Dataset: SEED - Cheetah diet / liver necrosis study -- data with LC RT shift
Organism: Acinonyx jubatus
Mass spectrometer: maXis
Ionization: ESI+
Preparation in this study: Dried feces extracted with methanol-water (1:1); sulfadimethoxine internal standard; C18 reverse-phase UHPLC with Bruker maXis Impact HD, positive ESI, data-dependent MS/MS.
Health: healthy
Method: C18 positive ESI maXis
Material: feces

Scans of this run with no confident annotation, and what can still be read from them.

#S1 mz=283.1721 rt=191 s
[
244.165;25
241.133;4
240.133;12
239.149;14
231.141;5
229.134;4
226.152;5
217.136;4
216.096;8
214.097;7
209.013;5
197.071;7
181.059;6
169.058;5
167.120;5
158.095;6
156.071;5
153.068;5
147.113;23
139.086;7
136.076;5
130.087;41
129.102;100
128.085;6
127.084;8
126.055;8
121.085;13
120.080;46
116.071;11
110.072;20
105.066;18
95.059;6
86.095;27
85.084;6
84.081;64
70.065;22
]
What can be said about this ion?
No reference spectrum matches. Formula: undetermined. Low-mass fragments fit 105.066 C3H9N2O2+, 70.065 C4H8N+. Often a marker: 70.065 (proline immonium); isomers are possible.

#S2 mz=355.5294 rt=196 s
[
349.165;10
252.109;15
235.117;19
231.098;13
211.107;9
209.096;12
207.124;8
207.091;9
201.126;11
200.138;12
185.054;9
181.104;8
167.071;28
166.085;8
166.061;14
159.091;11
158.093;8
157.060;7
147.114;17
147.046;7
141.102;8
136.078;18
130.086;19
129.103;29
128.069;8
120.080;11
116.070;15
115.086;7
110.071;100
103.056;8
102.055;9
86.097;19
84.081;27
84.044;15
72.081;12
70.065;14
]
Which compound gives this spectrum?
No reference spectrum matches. Formula: undetermined. Low-mass fragments fit 130.086 C6H12NO2+, 116.070 C5H10NO2+, 110.071 C5H8N3+, 102.055 C4H8NO2+, 86.097 C5H12N+, 84.081 C5H10N+, 84.044 C4H6NO+, 72.081 C4H10N+, 70.065 C4H8N+. Often a marker: 110.071 (histidine immonium), 86.097 (leucine or isoleucine immonium), 84.081 (lysine or pipecolate immonium); isomers are possible.

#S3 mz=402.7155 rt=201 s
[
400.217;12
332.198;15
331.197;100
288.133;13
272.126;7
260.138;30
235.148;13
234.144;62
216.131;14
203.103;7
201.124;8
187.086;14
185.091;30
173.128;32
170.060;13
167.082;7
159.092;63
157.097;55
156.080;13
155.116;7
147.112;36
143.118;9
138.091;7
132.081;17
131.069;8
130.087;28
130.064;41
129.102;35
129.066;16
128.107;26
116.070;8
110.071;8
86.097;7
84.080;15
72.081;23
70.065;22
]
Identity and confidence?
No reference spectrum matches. Formula: undetermined. Low-mass fragments fit 159.092 C10H11N2+, 157.097 C7H13N2O2+, 143.118 C7H15N2O+, 138.091 C8H12NO+, 132.081 C9H10N+, 130.087 C6H12NO2+, 129.066 C5H9N2O2+, 116.070 C5H10NO2+, 110.071 C5H8N3+, 86.097 C5H12N+, 72.081 C4H10N+, 70.065 C4H8N+. Often a marker: 159.092 (tryptophan immonium), 70.065 (proline immonium); isomers are possible.

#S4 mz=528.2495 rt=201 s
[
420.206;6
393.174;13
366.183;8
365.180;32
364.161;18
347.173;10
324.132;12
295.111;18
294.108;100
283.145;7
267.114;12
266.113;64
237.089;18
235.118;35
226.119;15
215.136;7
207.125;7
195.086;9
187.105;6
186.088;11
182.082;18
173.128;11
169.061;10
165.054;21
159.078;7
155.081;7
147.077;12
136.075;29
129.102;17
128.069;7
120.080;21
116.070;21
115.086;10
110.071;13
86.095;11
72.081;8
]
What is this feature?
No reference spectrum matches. Formula: undetermined. Low-mass fragments fit 147.077 C5H11N2O3+, 120.080 C8H10N+, 116.070 C5H10NO2+, 115.086 C5H11N2O+, 110.071 C5H8N3+, 72.081 C4H10N+. Often a marker: 120.080 (phenylalanine immonium); isomers are possible.

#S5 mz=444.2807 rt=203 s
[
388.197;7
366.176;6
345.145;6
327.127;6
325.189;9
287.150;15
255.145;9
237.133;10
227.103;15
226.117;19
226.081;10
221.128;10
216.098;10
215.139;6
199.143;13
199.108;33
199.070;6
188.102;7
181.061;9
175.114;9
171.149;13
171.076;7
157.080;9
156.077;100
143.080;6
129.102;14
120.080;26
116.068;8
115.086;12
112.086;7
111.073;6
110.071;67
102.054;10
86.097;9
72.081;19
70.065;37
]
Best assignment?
C20H38N5O6+; most likely C20H37N5O6 as [M+H]+. No structure assigned. This scan alone may not settle the call. (p = 0.78).
Peak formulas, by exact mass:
287.150 C14H23O6+
255.145 C11H19N4O3+
237.133 C10H21O6+
227.103 C10H15N2O4+
221.128 C12H17N2O2+
216.098 C8H14N3O4+
215.139 C10H19N2O3+
199.108 C9H15N2O3+
181.061 C8H9N2O3+
171.149 C9H19N2O+
171.076 C7H11N2O3+
156.077 C6H10N3O2+
129.102 C6H13N2O+
115.086 C5H11N2O+
112.086 C5H10N3+
110.071 C5H8N3+
102.054 C4H8NO2+
86.097 C5H12N+
72.081 C4H10N+
70.065 C4H8N+
Ranked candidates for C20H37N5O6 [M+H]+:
CC(NC(=O)C(NC(=O)C(N)C(C)C)C(C)C)C(=O)NCC(=O)NC(C(=O)O)C(C)C (in silico): 0.15
something else: 0.85

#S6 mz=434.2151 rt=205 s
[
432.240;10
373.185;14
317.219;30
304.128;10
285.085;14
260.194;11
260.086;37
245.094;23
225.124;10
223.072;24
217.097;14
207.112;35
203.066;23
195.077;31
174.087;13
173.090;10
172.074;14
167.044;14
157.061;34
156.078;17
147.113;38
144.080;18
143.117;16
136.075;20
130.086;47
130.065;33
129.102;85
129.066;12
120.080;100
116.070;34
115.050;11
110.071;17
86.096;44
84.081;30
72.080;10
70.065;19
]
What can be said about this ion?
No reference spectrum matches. Formula: undetermined. Low-mass fragments fit 174.087 C6H12N3O3+, 157.061 C6H9N2O3+, 147.113 C6H15N2O2+, 130.065 C9H8N+, 129.066 C5H9N2O2+, 116.070 C5H10NO2+, 115.050 C4H7N2O2+, 110.071 C5H8N3+, 86.096 C5H12N+, 84.081 C5H10N+, 70.065 C4H8N+. Often a marker: 130.065 (indole methylene), 110.071 (histidine immonium), 86.096 (leucine or isoleucine immonium); isomers are possible.

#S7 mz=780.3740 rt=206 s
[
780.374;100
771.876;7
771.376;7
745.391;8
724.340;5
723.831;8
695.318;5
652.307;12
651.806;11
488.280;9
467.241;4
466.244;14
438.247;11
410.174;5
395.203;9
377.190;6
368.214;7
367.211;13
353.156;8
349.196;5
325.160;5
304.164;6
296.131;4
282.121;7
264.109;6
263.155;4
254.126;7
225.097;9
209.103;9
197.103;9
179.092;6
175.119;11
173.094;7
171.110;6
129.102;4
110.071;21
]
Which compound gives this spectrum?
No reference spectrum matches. Formula: undetermined. Low-mass fragments fit 129.102 C6H13N2O+, 110.071 C5H8N3+. Often a marker: 110.071 (histidine immonium); isomers are possible.

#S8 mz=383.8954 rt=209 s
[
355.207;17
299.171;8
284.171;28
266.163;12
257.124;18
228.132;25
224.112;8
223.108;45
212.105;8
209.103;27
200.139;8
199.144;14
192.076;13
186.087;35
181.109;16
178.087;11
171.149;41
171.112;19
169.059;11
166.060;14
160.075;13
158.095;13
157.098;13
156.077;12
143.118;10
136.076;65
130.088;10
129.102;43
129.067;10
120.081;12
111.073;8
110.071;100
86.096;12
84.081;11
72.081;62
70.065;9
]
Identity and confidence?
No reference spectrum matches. Formula: undetermined. Low-mass fragments fit 156.077 C6H10N3O2+, 143.118 C7H15N2O+, 136.076 C8H10NO+, 120.081 C8H10N+, 110.071 C5H8N3+, 86.096 C5H12N+, 84.081 C5H10N+, 72.081 C4H10N+, 70.065 C4H8N+. Often a marker: 136.076 (tyrosine immonium), 110.071 (histidine immonium); isomers are possible.

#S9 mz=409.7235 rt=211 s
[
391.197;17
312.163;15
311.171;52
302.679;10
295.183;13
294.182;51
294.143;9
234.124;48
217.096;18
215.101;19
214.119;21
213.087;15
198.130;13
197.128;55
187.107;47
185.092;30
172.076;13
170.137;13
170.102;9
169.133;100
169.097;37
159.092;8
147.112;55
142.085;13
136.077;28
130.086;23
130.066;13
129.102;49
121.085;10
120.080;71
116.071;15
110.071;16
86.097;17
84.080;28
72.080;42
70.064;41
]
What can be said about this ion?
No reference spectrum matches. Formula: undetermined. Low-mass fragments fit 159.092 C10H11N2+, 147.112 C6H15N2O2+, 130.066 C9H8N+, 120.080 C8H10N+, 116.071 C5H10NO2+, 110.071 C5H8N3+, 70.064 C4H8N+. Often a marker: 120.080 (phenylalanine immonium), 110.071 (histidine immonium), 70.064 (proline immonium); isomers are possible.

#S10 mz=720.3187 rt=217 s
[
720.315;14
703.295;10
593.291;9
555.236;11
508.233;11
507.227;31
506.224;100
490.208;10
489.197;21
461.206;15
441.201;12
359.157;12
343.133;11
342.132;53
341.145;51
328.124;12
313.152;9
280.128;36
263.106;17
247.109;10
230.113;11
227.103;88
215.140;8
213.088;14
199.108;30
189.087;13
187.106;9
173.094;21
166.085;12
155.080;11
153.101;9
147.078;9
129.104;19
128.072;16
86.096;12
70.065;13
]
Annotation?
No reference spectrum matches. Formula: undetermined. Low-mass fragments fit 86.096 C5H12N+, 70.065 C4H8N+.

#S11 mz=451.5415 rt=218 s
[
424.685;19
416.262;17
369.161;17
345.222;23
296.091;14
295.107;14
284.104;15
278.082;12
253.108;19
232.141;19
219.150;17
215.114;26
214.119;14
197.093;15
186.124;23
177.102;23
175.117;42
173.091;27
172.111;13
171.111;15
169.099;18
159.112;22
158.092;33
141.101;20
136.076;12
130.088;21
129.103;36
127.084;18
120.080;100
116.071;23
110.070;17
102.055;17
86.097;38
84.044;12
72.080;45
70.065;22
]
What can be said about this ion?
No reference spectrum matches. Formula: undetermined. Low-mass fragments fit 158.092 C6H12N3O2+, 136.076 C8H10NO+, 129.103 C6H13N2O+, 120.080 C8H10N+, 116.071 C5H10NO2+, 102.055 C4H8NO2+, 86.097 C5H12N+, 84.044 C4H6NO+, 70.065 C4H8N+. Often a marker: 120.080 (phenylalanine immonium), 86.097 (leucine or isoleucine immonium), 70.065 (proline immonium); isomers are possible.

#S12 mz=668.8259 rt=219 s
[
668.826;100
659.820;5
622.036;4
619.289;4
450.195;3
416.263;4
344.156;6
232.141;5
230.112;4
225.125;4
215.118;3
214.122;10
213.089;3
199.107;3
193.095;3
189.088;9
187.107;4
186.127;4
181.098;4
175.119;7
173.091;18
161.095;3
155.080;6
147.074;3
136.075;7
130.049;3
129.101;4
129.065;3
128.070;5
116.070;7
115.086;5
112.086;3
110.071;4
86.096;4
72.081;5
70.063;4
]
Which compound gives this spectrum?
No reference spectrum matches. Formula: undetermined. Low-mass fragments fit 115.086 C5H11N2O+, 110.071 C5H8N3+, 86.096 C5H12N+, 72.081 C4H10N+. Often a marker: 110.071 (histidine immonium), 86.096 (leucine or isoleucine immonium); isomers are possible.

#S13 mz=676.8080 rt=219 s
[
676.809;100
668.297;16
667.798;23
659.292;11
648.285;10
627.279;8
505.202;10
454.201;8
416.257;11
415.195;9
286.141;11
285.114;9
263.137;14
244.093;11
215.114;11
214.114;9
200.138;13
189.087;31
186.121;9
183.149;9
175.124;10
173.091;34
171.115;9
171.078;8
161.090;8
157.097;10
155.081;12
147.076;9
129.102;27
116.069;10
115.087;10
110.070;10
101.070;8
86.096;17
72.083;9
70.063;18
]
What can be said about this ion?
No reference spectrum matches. Formula: undetermined. Low-mass fragments fit 157.097 C7H13N2O2+, 147.076 C5H11N2O3+, 115.087 C5H11N2O+, 101.070 C4H9N2O+, 86.096 C5H12N+. Often a marker: 86.096 (leucine or isoleucine immonium); isomers are possible.

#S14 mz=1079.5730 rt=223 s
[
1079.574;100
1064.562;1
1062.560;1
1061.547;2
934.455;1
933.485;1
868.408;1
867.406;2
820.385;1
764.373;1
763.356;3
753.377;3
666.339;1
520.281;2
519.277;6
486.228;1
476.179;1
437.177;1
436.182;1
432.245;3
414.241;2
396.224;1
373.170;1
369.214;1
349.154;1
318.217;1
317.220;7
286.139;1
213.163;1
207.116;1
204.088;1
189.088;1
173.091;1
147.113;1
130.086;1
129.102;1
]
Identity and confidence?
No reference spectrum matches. Formula: undetermined. Low-mass fragments fit 147.113 C6H15N2O2+.

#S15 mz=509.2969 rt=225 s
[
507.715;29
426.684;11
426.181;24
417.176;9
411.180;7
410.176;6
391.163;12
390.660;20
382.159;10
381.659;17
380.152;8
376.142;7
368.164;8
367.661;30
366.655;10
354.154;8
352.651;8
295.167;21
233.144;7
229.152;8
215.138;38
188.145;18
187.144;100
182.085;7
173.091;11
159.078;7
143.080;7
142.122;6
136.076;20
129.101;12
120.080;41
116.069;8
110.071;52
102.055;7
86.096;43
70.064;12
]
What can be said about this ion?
Ion formula probably C25H41N4O7+. (p = 0.54).
Peak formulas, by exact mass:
391.163 C20H25NO7+•
354.154 C17H24NO7+
295.167 C15H23N2O4+
187.144 C9H19N2O2+
142.122 C8H16NO+
136.076 C8H10NO+
120.080 C8H10N+
110.071 C5H8N3+
102.055 C4H8NO2+
86.096 C5H12N+
70.064 C4H8N+

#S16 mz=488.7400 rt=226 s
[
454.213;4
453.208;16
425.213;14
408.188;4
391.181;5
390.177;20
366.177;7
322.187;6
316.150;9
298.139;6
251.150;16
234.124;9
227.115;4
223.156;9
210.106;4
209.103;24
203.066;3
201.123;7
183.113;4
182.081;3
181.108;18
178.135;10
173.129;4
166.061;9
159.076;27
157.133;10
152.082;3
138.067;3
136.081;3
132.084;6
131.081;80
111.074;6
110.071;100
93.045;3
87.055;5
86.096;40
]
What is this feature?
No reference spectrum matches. Formula: undetermined. Low-mass fragments fit 159.076 C6H11N2O3+, 131.081 C5H11N2O2+, 110.071 C5H8N3+, 86.096 C5H12N+. Often a marker: 110.071 (histidine immonium), 86.096 (leucine or isoleucine immonium); isomers are possible.
